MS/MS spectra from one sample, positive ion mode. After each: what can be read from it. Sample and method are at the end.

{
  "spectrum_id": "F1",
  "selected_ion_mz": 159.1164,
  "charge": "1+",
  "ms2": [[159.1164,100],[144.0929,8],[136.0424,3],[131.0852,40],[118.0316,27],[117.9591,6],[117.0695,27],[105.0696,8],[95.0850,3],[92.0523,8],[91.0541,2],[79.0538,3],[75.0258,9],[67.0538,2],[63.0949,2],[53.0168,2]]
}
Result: Best ion formula, uncertain: C12H15+. Possibly formed in the source. Estimated probability 0.61. RT = 9.8 min.
Assigned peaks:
- 67.0538 C5H7+ (loss of C7H8)
- 79.0538 C6H7+ (loss of C6H8)
- 91.0541 C7H7+ (loss of C5H8)
- 95.0850 C7H11+ (loss of C5H4)
- 105.0696 C8H9+ (loss of C4H6)
- 117.0695 C9H9+ (loss of C3H6)
- 131.0852 C10H11+ (loss of C2H4)
- 144.0929 C11H12+•
- 159.1164 C12H15+ (precursor)

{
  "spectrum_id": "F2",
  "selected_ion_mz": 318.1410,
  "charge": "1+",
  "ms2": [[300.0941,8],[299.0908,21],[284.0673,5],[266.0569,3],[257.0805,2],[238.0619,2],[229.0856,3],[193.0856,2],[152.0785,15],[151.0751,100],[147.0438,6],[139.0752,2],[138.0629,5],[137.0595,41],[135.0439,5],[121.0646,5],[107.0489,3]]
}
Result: Ion C18H21O5+, likely [M+H]+ of C18H20O5; structure open. The selected precursor is its M+1 isotope peak. Estimated probability 0.86. RT = 9.7 min

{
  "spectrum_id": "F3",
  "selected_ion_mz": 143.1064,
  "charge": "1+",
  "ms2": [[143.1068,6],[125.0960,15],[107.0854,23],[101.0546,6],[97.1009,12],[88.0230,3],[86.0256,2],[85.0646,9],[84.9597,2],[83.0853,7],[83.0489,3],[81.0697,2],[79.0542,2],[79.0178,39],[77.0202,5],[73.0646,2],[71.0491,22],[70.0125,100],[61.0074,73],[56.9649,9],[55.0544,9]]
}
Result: Ion C8H15O2+, likely [M+H]+ of C8H14O2; structure open. RT = 9.7 min

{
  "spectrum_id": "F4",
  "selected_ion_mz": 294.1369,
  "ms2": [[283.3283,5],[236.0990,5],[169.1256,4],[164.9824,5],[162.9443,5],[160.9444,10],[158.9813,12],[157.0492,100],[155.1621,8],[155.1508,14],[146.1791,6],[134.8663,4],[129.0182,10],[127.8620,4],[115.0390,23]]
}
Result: Small ions: 115.0390 C5H7O3+. Tentative formulas, best first: C12H24NO5S+ (37% of fragment height). RT = 9.8 min

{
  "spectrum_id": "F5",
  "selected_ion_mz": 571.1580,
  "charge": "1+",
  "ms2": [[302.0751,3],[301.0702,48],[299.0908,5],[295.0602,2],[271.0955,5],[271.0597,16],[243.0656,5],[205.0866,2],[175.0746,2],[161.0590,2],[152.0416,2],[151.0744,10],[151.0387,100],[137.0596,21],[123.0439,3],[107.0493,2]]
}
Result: Tentative formulas, best first: C32H27O10+ (92% of fragment height). If right, neutral C32H26O10, [M+H]+. Assuming C32H27O10+: assigned ions: 301.0702 C16H13O6+, 299.0908 C17H15O5+, 271.0955 C16H15O4+, 271.0597 C15H11O5+, 243.0656 C14H11O4+, 151.0744 C9H11O2+, 151.0387 C8H7O3+, 137.0596 C8H9O2+. RT = 9.8 min

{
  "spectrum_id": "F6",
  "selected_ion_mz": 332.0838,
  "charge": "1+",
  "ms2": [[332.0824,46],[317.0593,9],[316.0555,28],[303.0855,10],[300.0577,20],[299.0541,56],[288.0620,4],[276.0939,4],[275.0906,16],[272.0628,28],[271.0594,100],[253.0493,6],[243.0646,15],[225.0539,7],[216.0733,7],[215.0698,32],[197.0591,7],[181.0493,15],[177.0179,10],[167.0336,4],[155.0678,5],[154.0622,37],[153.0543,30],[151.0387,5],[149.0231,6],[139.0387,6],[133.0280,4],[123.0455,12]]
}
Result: Best ion formula, uncertain: C17H15O7+. The selected precursor is its M+1 isotope peak. Estimated probability 0.65. RT = 9.7 min

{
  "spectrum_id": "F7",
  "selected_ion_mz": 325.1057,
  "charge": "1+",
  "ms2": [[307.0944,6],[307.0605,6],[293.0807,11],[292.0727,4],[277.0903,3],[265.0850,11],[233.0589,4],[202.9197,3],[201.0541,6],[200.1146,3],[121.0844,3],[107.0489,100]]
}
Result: Mass differences fit C2H4O2 to 265.0850. Tentative formulas, best first: C19H17O5+ (66% of fragment height); C11H21N2O7S+ (78% of fragment height). Assuming C19H17O5+: fragments: 293.0807 C18H13O4+, 265.0850 C17H13O3+, 233.0589 C16H9O2+, 201.0541 C12H9O3+, 107.0489 C7H7O+. RT = 9.8 min

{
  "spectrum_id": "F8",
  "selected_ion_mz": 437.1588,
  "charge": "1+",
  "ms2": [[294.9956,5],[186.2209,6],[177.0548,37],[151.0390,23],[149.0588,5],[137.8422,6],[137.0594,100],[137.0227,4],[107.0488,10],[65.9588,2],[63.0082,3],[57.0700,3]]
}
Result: Tentative formulas, best first: C25H25O7+ (78% of fragment height); C17H29N2O9S+ (85% of fragment height). If right, neutral C25H24O7, [M+H]+. Assuming C25H25O7+: peaks explained: 177.0548 C10H9O3+, 151.0390 C8H7O3+, 149.0588 C9H9O2+, 137.0594 C8H9O2+, 107.0488 C7H7O+. RT = 9.8 min

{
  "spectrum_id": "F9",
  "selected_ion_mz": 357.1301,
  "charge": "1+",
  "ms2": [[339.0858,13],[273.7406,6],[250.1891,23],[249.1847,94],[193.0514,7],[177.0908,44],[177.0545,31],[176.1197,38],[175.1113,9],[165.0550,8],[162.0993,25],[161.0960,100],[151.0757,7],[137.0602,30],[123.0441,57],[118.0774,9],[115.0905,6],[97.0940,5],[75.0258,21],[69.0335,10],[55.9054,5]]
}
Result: Best ion formula, uncertain: C18H22NaO6+. Another ion of the same compound would help confirm this. Estimated probability 0.54. RT = 9.7 min.
Assigned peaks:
- 69.0335 C4H5O+
- 123.0441 C7H7O2+
- 137.0602 C8H9O2+
- 151.0757 C9H11O2+
- 161.0960 C11H13O+
- 165.0550 C9H9O3+
- 175.1113 C12H15O+
- 176.1197 C12H16O+•
- 177.0545 C10H9O3+
- 177.0908 C11H13O2+

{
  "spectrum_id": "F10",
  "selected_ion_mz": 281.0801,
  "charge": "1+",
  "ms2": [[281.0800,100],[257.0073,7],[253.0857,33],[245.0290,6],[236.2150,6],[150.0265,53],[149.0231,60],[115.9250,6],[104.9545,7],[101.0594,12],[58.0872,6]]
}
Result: Best ion formula, uncertain: C17H13O4+. RT = 9.9 min

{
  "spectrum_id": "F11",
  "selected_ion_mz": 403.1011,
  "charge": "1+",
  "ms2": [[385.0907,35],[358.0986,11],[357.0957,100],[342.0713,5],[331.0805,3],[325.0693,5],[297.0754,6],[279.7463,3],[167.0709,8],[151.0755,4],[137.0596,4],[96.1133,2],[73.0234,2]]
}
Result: Best ion formula, uncertain: C20H19O9+. Estimated probability 0.83. RT = 9.7 min.
Assigned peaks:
- 137.0596 C8H9O2+
- 167.0709 C9H11O3+
- 297.0754 C17H13O5+
- 325.0693 C18H13O6+ (loss of C2H6O3)
- 357.0957 C19H17O7+ (loss of CH2O2)
- 385.0907 C20H17O8+ (loss of H2O)

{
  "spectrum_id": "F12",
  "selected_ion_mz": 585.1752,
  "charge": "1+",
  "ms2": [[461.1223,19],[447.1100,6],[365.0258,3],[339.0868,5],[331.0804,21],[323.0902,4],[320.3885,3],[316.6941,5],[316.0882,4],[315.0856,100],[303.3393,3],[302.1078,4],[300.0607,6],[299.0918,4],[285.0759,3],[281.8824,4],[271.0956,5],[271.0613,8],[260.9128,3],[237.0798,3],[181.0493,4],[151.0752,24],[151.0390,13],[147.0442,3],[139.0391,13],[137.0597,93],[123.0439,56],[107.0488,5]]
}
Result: Small ions: 139.0391 C7H7O3+, 123.0439 C7H7O2+. RT = 9.7 min

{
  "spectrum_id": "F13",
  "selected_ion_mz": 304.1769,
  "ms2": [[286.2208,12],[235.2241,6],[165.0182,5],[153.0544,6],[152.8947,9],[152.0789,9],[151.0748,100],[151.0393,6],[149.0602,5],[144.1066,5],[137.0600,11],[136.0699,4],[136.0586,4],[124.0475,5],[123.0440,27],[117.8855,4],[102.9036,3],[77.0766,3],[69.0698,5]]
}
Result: Small ions: 69.0698 C5H9+. RT = 9.8 min

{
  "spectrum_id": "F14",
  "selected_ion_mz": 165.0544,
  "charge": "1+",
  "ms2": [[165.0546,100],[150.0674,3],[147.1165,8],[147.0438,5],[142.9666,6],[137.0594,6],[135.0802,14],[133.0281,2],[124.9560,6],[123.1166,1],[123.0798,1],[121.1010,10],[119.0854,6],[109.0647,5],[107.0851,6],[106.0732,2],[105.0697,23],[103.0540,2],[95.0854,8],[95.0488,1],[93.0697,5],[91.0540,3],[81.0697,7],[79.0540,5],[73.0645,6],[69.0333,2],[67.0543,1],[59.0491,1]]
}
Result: Composition C9H9O3+; not identified further. RT = 9.8 min

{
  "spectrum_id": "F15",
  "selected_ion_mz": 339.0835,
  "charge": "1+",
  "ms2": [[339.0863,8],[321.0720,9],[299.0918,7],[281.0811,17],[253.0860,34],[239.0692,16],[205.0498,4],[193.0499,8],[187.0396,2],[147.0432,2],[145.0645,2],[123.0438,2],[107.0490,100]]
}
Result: Best ion formula, uncertain: C17H16NaO6+. Estimated probability 0.63. RT = 9.8 min.
Ranked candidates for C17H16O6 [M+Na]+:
- COc1cc(O)c2c(c1O)OCC(Cc1ccc(O)cc1)C2=O, p=0.12
- other, p=0.88
Assigned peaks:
- 107.0490 C7H7O+
- 193.0499 C10H9O4+
- 239.0692 C15H11O3+
- 253.0860 C16H13O3+ (loss of CH3NaO3)
- 281.0811 C17H13O4+ (loss of H3NaO2)
- 299.0918 C17H15O5+ (loss of HNaO)
- 321.0720 C17H14NaO5+ (loss of H2O)
- 339.0863 C17H16NaO6+ (precursor)

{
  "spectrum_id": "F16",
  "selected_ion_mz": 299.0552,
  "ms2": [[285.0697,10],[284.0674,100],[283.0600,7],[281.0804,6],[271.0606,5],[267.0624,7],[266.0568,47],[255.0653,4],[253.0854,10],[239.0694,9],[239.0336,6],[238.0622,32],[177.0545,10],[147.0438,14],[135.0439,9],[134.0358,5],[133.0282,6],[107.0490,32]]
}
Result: Best ion formula, uncertain: C16H11O6+. Possibly formed in the source. RT = 9.9 min

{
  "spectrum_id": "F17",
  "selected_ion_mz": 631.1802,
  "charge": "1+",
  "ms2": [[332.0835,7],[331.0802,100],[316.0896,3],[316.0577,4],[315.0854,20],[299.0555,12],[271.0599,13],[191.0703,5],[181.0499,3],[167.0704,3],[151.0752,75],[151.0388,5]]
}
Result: Tentative formulas, best first: C34H31O12+ (94% of fragment height). If right, neutral C34H30O12, [M+H]+. Assuming C34H31O12+: main product ions: 331.0802 C17H15O7+, 315.0854 C17H15O6+, 299.0555 C16H11O6+, 271.0599 C15H11O5+, 191.0703 C11H11O3+, 151.0752 C9H11O2+, 151.0388 C8H7O3+. RT = 9.9 min

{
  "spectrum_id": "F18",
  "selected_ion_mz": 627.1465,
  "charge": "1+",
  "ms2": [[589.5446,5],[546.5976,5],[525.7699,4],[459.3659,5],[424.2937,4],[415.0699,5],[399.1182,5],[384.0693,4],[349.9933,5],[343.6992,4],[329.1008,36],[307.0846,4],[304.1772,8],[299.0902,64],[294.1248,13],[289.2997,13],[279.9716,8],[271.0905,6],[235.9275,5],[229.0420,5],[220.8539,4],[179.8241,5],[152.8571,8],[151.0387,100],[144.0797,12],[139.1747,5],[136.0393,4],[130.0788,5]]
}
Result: [2M+Na]+ of C16H14O6; best candidate, uncertain: COc1cc(C=O)cc(-c2cc(C=O)cc(OC)c2O)c1O. Another ion of the same compound would help confirm this. Estimated probability 0.58. RT = 9.8 min.
Assigned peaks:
- 151.0387 C8H7O3+
- 294.1248 C19H18O3+•
- 299.0902 C17H15O5+
- 329.1008 C18H17O6+
- 399.1182 C23H20NaO5+

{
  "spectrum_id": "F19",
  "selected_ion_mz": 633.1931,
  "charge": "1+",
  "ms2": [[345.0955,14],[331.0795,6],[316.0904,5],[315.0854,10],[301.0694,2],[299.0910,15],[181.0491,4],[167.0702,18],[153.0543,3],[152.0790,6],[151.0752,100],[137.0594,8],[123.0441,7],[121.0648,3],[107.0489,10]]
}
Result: Small ions: 123.0441 C7H7O2+, 107.0489 C7H7O+. Tentative formulas, best first: C29H33N2O14+ (98% of fragment height). RT = 9.9 min

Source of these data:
Organisms in the study include: Aspergillaceae sp., Meruliaceae sp.
Instrument: Q Exactive Plus
Run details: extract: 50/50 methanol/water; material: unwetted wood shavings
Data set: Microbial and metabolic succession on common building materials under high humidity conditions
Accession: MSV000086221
